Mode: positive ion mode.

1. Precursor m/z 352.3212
81.0701 / 675 C6H9+, 83.0856 / 276 C6H11+, 93.0699 / 113 C7H9+, 95.0855 / 709 C7H11+, 97.1013 / 162 C7H13+, 107.0853 / 134 C8H11+, 109.1012 / 469 C8H13+, 121.1012 / 161 C9H13+, 123.1167 / 235 C9H15+, 135.1165 / 134 C10H15+, 149.1323 / 119 C11H17+, 317.2838 / 189 C22H37O+, 335.2941 / 999 C22H39O2+, 352.3211 / 228 precursor
Annotation: C22H42NO2+; most likely C22H38O2 as [M+NH4]+. No structure assigned. RT = 829 s

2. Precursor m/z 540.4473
83.0858 / 33, 85.1013 / 174 C6H13+, 89.0597 / 999, 97.1012 / 41 C7H13+, 133.0858 / 611, 177.1123 / 215, 239.1470 / 21, 249.1477 / 22, 285.2801 / 82 C18H37O2+, 327.2017 / 70 C14H31O8+, 447.3473 / 40, 523.4210 / 106 C28H59O8+
Annotation: Tentatively CCCCCCCCCCCCCCOCCOCCOCCOCCOCCOCCOCCO or a related isomer (C28H58O8, [M+NH4]+). Likely class: Organooxygen compounds. RT = 826 s.
Chance of each structure for C28H58O8 [M+NH4]+: CCCCCCCCCCCCCCOCCOCCOCCOCCOCCOCCOCCO (58%) | other (42%)

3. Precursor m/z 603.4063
85.1012 / 311 C6H13+, 279.1378 / 999 C19H19O2+, 305.1159 / 285 C20H17O3+, 347.2015 / 240 C24H27O2+, 375.1947 / 95 C25H27O3+, 540.2507 / 57, 589.8729 / 59, 603.4056 / 320 precursor
Annotation: Tentative composition C39H55O5+. RT = 845 s

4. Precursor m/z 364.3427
85.1013 / 95 C6H13+, 89.0597 / 999, 133.0858 / 218, 140.9021 / 62, 151.0967 / 709 C6H15O4+, 167.1955 / 52, 215.9541 / 51, 347.3167 / 220 C20H43O4+, 350.1560 / 61
Annotation: Tentatively 2-[2-(2-tetradecoxyethoxy)ethoxy]ethanol, CCCCCCCCCCCCCCOCCOCCOCCO or a related isomer (C20H42O4, [M+NH4]+). Likely class: Organooxygen compounds. RT = 834 s.
Chance of each structure for C20H42O4 [M+NH4]+: 2-[2-(2-tetradecoxyethoxy)ethoxy]ethanol, CCCCCCCCCCCCCCOCCOCCOCCO (60%) | other (40%)

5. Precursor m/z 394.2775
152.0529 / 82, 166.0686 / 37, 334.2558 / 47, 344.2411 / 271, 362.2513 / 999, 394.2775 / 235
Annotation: Precursor loses CH4O to 362.2513. Ranked ion formulas (unconfirmed): C23H40NO2S+ 0.90. The first would be C23H39NO2S as [M+H]+. Under C23H40NO2S+: fragments: 362.2513 C22H36NOS+, 344.2411 C22H34NS+, 334.2558 C21H36NS+, 152.0529 C8H10NS+. RT = 830 s

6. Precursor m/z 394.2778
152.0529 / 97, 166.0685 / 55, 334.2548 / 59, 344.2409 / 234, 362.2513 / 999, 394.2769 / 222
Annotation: Precursor loses CH4O to 362.2513. Ranked ion formulas (unconfirmed): C23H40NO2S+ 0.79. The first would be C23H39NO2S as [M+H]+. Under C23H40NO2S+: fragments: 362.2513 C22H36NOS+, 344.2409 C22H34NS+, 334.2548 C21H36NS+, 166.0685 C9H12NS+, 152.0529 C8H10NS+. RT = 840 s

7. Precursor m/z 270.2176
126.0910 / 38, 168.1020 / 144 C9H14NO2+, 178.1860 / 24, 207.1492 / 176 C12H19N2O+, 225.1599 / 999 C12H21N2O2+, 270.2173 / 925 precursor
Annotation: C14H28N3O2+; most likely C14H27N3O2 as [M+H]+. No structure assigned. RT = 841 s

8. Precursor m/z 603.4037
85.1013 / 274 C6H13+, 220.2493 / 38, 233.1545 / 43 C15H21O2+, 279.1375 / 999 C19H19O2+, 285.9792 / 42, 293.1523 / 51 C20H21O2+, 305.1176 / 258 C20H17O3+, 319.1328 / 61 C21H19O3+, 347.2012 / 197 C24H27O2+, 349.2195 / 47, 375.1946 / 193 C25H27O3+, 461.3421 / 72 C32H45O2+, 547.3395 / 52 C35H47O5+, 603.4067 / 262 precursor
Annotation: Tentative composition C39H55O5+. RT = 844 s
